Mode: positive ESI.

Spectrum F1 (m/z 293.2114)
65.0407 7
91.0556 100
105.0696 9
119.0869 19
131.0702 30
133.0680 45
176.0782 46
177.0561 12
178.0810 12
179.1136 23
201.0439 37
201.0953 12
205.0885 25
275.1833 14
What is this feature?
Low-mass fragments fit 119.0869 C9H11+, 105.0696 C8H9+. No formula scored well. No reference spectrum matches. Eluted at 836 s.

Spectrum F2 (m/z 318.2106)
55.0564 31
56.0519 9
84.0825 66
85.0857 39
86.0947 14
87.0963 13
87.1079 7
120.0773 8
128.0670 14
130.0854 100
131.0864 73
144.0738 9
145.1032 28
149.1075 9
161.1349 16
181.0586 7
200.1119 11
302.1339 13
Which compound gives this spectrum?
Tentative composition C15H29N2O5+. What was isolated is the M+1 isotope of that ion. Eluted at 837 s.

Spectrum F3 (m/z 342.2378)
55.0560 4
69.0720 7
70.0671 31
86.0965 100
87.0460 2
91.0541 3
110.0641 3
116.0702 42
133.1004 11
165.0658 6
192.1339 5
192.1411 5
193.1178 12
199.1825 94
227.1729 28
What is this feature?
Low-mass fragments fit 116.0702 C5H10NO2+, 86.0965 C5H12N+. No formula scored well. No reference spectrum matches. Eluted at 837 s.

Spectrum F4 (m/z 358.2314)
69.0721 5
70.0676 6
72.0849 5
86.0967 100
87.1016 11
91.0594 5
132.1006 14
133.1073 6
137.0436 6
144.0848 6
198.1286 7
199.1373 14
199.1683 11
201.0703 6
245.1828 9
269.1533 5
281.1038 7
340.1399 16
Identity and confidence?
Tentative composition C17H32N3O5+. Another ion of the same compound would help confirm this. (p = 0.52). Eluted at 837 s.
Peaks: 86.0967 C5H12N+ | 198.1286 C14H16N+

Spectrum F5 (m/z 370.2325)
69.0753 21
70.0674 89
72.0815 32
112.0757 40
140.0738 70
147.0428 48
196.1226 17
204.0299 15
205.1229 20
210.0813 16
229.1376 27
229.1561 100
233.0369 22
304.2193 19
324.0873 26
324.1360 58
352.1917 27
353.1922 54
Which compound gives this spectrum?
Tentative composition C18H32N3O5+. Eluted at 837 s.

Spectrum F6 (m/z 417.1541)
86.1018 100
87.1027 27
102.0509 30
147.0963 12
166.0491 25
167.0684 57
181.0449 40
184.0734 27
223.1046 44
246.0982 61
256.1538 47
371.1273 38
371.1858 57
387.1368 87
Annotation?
The ion is C22H25O8+. Another ion of the same compound would help confirm this. Eluted at 837 s.

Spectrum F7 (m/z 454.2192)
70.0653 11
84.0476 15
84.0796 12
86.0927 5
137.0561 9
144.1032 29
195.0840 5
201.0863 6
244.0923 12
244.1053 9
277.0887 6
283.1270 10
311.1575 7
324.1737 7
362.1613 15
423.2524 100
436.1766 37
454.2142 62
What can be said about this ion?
Low-mass fragments fit 144.1032 C7H14NO2+, 70.0653 C4H8N+. No formula scored well. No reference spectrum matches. Eluted at 837 s.

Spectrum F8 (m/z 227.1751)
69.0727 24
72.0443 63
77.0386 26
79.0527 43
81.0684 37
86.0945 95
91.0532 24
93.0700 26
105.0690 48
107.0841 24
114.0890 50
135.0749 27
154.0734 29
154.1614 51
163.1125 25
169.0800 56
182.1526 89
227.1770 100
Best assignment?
Tentative composition C12H23N2O2+. This spectrum alone may not be enough to confirm it. Eluted at 838 s.

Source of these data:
Source given for the study: vinegar
Acquired on: Agilent 5977B,  TripleTOF5600
Sample: material: commercial vinegar
Project: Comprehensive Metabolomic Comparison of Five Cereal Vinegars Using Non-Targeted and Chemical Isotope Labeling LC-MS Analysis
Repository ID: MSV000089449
